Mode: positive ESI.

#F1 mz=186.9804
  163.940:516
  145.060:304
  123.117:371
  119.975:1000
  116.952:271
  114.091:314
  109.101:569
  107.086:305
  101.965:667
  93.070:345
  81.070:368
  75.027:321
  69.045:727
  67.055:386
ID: Unknown. RT = 511 s

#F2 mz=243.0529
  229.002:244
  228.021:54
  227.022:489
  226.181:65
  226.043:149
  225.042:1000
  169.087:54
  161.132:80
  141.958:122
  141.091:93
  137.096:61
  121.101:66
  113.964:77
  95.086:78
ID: Neutral losses: H2O to 225.042. Small ions: 95.086 C7H11+. RT = 488 s

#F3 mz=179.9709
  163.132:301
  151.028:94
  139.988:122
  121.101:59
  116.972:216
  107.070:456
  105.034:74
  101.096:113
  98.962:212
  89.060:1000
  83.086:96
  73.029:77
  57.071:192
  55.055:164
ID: Unknown. RT = 523 s

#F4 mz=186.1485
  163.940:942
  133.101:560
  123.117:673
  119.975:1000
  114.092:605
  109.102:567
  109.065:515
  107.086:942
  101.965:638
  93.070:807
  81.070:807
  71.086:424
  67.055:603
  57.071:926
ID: Ion formula C10H20NO2+; adduct and structure open. (p = 0.91). RT = 481 s.
Annotated peaks: 57.071 = C4H9+ loss of C6H11NO2; 67.055 = C5H7+ loss of C5H13NO2; 71.086 = C5H11+ loss of C5H9NO2; 81.070 = C6H9+ loss of C4H11NO2; 93.070 = C7H9+ loss of C3H11NO2; 107.086 = C8H11+ loss of C2H9NO2; 109.065 = C7H9O+ loss of C3H11NO; 109.102 = C8H13+ loss of C2H7NO2; 123.117 = C9H15+ loss of CH5NO2; 133.101 = C10H13+ loss of 2 H2O + NH3

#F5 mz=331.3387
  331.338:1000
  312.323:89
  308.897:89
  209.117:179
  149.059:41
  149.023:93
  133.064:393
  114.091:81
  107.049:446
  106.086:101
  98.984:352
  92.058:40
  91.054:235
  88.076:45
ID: Best ion formula, uncertain: C20H44NO2+. What was isolated is the M+1 isotope of that ion. RT = 496 s

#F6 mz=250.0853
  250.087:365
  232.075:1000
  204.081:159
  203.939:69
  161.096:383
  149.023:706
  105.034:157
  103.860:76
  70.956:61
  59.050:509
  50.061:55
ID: Likely formula C16H11NO2 ([M+H]+, ion C16H12NO2+). RT = 657 s

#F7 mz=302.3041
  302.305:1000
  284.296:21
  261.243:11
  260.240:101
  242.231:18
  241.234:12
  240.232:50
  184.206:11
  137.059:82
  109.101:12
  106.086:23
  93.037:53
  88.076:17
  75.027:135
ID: Best ion formula, uncertain: C18H40NO2+. RT = 486 s

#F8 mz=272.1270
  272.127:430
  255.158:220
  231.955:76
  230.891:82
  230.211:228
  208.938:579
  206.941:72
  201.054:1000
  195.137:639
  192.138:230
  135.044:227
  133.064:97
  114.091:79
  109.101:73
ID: Best ion formula, uncertain: C16H18NO3+. RT = 523 s

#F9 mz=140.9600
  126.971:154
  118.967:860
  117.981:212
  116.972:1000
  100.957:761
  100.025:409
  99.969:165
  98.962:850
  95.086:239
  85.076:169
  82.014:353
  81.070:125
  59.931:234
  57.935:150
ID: Likely inorganic or metal-containing ion. (p = 0.80). RT = 851 s

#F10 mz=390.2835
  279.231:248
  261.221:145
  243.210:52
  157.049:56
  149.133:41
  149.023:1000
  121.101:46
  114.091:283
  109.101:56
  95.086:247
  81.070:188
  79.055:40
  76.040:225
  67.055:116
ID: Small ions: 109.101 C8H13+, 95.086 C7H11+, 81.070 C6H9+, 76.040 C2H6NO2+, 67.055 C5H7+. RT = 486 s

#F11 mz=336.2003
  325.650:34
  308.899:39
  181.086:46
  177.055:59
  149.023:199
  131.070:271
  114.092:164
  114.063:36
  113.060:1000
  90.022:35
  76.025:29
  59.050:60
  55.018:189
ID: Ranked ion formulas (unconfirmed): C15H30NO7+ (79% of fragment height). Assuming C15H30NO7+: assigned ions: 181.086 C10H13O3+, 177.055 C10H9O3+, 149.023 C8H5O3+, 131.070 C6H11O3+, 113.060 C6H9O2+, 59.050 C3H7O+, 55.018 C3H3O+. RT = 503 s

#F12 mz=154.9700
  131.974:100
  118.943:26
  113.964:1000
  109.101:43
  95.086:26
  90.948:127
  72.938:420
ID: Likely inorganic or metal-containing ion. (p = 0.80). RT = 900 s

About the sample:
The study covers: Bacteria, Fungi
Instrument: Q Exactive Plus
Setting: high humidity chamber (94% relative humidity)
Material: building material coupon swab
Data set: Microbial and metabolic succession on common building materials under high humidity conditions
Keywords: metabolomics, built environment
Accession: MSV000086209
